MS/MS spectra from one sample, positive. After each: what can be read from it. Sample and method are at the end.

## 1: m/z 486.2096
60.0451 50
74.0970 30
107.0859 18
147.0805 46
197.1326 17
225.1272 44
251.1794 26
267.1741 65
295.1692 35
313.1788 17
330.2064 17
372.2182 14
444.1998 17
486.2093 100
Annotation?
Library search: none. No formula scored well. Losses from the precursor: C2H2O to 444.1998. Low-mass fragments fit 107.0859 C8H11+. Eluted at 6.6 min.

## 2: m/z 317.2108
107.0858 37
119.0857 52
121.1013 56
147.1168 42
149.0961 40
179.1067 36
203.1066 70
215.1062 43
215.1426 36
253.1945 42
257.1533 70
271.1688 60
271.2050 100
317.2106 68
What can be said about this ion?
C20H29O3+; most likely C20H28O3 as [M+H]+. No structure assigned. Confidence 0.84. Eluted at 6.6 min.
Peaks:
  107.0858 C8H11+
  119.0857 C9H11+
  179.1067 C11H15O2+
  203.1066 C13H15O2+
  215.1062 C14H15O2+
  215.1426 C15H19O+
  253.1945 C19H25+ loss of CH2O2 + H2O
  257.1533 C17H21O2+ loss of C3H8O
  271.1688 C18H23O2+ loss of C2H6O
  317.2106 C20H29O3+ (precursor)
Possible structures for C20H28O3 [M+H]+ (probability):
  12-hydroxy-kaura-9(11),16-dien-18-oic acid, C=C1CC23CCC4C(C)(C(=O)O)CCCC4(C)C2=CC(O)C1C3 (0.07)
  CC(C)c1ccc2c(c1)C(O)CC1C(C)(C(=O)O)CCCC21C (0.04)
  other (0.89)

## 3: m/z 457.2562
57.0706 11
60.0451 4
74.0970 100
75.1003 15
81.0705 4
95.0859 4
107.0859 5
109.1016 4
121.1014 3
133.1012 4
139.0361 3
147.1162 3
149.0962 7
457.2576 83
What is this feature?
Composition C25H38NaO6+; not identified further. This ion alone may not settle the call. Some main peaks are unassigned, so the spectrum may be mixed. Eluted at 6.7 min.

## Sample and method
Source given for the study: environmental samples
Mass spectrometer: Q Exactive HF
Preparation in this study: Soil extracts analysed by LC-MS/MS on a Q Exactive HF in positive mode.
Material: forest soil
Setting: forest
Method: positive mode LC-MS/MS, Q Exactive HF
Project: Tuebingen Forest Soil Meta-Metabolome
Keywords: Soil, Meta-Metabolome
Repository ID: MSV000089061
